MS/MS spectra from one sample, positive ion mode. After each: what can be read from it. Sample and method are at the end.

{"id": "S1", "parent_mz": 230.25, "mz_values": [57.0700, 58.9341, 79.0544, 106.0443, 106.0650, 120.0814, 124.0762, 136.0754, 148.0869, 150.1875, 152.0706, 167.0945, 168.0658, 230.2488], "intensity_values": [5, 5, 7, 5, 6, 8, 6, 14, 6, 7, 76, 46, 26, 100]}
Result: No confident match or formula. Eluted at 384 s.

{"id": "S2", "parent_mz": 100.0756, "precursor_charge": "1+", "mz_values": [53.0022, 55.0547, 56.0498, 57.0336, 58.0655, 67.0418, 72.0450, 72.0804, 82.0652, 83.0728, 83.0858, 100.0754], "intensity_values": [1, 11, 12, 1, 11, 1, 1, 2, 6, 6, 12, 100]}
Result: Fragments with one fitting formula: 82.0652 C5H8N+, 72.0804 C4H10N+, 58.0655 C3H8N+, 57.0336 C3H5O+, 56.0498 C3H6N+, 55.0547 C4H7+. Eluted at 398 s.

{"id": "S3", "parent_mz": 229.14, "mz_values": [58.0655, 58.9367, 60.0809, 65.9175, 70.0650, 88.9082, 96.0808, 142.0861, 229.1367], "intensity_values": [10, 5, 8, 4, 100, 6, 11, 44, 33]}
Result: Fragments with one fitting formula: 60.0809 C3H10N+. Eluted at 404 s.

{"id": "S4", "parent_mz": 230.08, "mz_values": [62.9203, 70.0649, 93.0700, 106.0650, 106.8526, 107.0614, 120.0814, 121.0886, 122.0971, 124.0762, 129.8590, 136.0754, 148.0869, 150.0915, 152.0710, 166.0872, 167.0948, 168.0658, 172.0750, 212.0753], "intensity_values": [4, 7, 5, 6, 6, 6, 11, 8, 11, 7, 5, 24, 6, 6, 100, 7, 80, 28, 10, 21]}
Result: Fragments with one fitting formula: 168.0658 C8H10NO3+, 152.0710 C8H10NO2+, 150.0915 C9H12NO+, 148.0869 C8H10N3+, 136.0754 C8H10NO+, 124.0762 C7H10NO+, 106.0650 C7H8N+, 70.0649 C4H8N+. Often a marker: 136.0754 (tyrosine immonium); isomers are possible. Eluted at 416 s.

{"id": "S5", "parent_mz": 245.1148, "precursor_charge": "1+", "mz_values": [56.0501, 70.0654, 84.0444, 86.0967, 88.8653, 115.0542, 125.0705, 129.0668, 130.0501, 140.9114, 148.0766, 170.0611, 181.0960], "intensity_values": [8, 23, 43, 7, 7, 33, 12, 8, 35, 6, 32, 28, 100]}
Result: Fragments with one fitting formula: 130.0501 C5H8NO3+, 125.0705 C6H9N2O+, 86.0967 C5H12N+, 84.0444 C4H6NO+, 70.0654 C4H8N+. Often a marker: 84.0444 (glutamate or glutamine fragment), 70.0654 (proline immonium); isomers are possible. Eluted at 421 s.

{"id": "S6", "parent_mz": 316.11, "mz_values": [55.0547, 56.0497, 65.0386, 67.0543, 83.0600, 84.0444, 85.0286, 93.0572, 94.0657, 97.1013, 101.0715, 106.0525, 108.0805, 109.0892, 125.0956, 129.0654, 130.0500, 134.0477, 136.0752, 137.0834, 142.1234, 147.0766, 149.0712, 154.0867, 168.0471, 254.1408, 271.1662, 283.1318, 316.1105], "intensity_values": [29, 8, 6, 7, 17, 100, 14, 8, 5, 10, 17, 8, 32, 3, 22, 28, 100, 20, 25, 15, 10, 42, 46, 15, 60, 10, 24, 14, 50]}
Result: Fragments with one fitting formula: 147.0766 C5H11N2O3+, 130.0500 C5H8NO3+, 129.0654 C5H9N2O2+, 125.0956 C8H13O+, 108.0805 C7H10N+, 101.0715 C4H9N2O+, 97.1013 C7H13+, 85.0286 C4H5O2+, 84.0444 C4H6NO+, 83.0600 C4H7N2+, 67.0543 C5H7+, 65.0386 C5H5+, 56.0497 C3H6N+, 55.0547 C4H7+. Often a marker: 84.0444 (glutamate or glutamine fragment); isomers are possible. Eluted at 423 s.

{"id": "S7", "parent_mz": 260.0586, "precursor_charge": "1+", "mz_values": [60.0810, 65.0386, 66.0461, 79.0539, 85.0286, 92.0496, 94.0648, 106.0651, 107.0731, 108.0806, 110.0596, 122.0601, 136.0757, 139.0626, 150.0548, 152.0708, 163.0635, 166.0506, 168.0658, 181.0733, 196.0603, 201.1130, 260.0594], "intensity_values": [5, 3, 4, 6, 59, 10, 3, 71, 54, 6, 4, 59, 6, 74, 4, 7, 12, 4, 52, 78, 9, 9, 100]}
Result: Fragments with one fitting formula: 168.0658 C8H10NO3+, 152.0708 C8H10NO2+, 136.0757 C8H10NO+, 122.0601 C7H8NO+, 108.0806 C7H10N+, 106.0651 C7H8N+, 92.0496 C6H6N+, 85.0286 C4H5O2+, 79.0539 C6H7+, 60.0810 C3H10N+. Often a marker: 85.0286 (the acylcarnitine marker); isomers are possible. Eluted at 425 s.

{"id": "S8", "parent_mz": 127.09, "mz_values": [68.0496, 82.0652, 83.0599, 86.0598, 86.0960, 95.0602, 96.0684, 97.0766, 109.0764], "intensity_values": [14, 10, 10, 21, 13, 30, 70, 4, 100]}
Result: No annotation. Eluted at 427 s.

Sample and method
Sample origin: Homo sapiens
Mass spectrometer: Q Exactive
Preparation in this study: Urine (5 uL) extracted in chloroform/methanol/water (1:3:1) at 4 C, centrifuged; pHILIC (ZIC-pHILIC) LC, Q Exactive Orbitrap, positive mode Top5/Top10 MS/MS.
Sample metadata: clinical group: resistant hypertension patients; method: pHILIC, Q Exactive, positive mode MS/MS; extract: chloroform/methanol/water (1:3:1); smoking: NonSmoker; material: urine
Project: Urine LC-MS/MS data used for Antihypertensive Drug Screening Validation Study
